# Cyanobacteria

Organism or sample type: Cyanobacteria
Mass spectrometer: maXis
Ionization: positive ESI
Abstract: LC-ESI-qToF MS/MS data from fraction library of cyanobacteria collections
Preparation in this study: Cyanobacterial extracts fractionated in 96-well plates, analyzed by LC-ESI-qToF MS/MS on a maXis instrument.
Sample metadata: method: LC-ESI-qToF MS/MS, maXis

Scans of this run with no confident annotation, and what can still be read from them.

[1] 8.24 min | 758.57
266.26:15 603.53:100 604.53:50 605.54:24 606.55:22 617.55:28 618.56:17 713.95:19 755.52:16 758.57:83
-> Tentative composition C42H81NO8P+. Likely class: Glycerophospholipids.

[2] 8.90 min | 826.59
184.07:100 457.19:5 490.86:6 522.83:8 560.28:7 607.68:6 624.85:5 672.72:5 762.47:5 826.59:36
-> Likely formula C46H84NO9P ([M+H]+, ion C46H85NO9P+).

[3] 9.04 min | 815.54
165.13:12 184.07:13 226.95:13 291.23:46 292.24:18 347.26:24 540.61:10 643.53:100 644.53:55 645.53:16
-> Tentative composition C44H80O11P+.

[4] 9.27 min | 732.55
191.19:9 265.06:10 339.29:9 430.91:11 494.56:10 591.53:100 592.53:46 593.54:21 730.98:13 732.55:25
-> Likely the lipid PE 35:1 (C40H78NO8P, [M+H]+).

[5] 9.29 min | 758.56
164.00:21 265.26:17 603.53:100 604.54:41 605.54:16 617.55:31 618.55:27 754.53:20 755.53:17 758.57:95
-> Tentative composition C42H81NO8P+.
Ranked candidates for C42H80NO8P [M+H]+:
- CCCCCCCCC=CCCCCCCCC(=O)OCC(COP(=O)(O)OCCNC)OC(=O)CCCCCCCC=CCCCCCCCC, p=0.14
- not listed, p=0.86

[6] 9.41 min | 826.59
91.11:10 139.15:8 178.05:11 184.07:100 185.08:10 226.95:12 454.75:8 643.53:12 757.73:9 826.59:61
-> Tentative composition C46H85NO9P+.

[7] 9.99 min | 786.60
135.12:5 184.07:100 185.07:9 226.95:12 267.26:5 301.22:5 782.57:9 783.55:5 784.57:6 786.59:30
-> Tentative composition C44H85NO8P+. Likely class: Glycerophospholipids.

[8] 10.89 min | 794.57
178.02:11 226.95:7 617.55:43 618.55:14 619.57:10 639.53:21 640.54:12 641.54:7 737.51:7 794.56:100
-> Tentative composition C43H82NNaO8P+.
Ranked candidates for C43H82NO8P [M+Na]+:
- PE-NMe(15:0/22:2(13Z,16Z)), CCCCCC=CCC=CCCCCCCCCCCCC(=O)OC(COC(=O)CCCCCCCCCCCCCC)COP(=O)(O)OCCNC, p=0.04
- PE-NMe(22:2(13Z,16Z)/15:0), CCCCCC=CCC=CCCCCCCCCCCCC(=O)OCC(COP(=O)(O)OCCNC)OC(=O)CCCCCCCCCCCCCC, p=0.03
- not listed, p=0.93

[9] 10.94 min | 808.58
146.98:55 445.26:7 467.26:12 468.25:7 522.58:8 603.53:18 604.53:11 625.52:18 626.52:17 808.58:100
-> Likely formula C44H84NO8P ([M+Na]+, ion C44H84NNaO8P+). Likely class: Glycerophospholipids.

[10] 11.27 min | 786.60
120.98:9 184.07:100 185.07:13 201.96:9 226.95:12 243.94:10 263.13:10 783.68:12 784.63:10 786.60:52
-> Tentative composition C44H85NO8P+. Likely class: Glycerophospholipids.

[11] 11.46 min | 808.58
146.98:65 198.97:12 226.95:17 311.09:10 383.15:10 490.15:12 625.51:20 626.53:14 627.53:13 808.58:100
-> Tentative composition C44H84NNaO8P+.

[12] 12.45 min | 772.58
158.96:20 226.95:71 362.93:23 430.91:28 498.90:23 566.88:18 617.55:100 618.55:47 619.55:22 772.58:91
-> Likely formula C43H79O8P ([M+NH4]+, ion C43H83NO8P+).
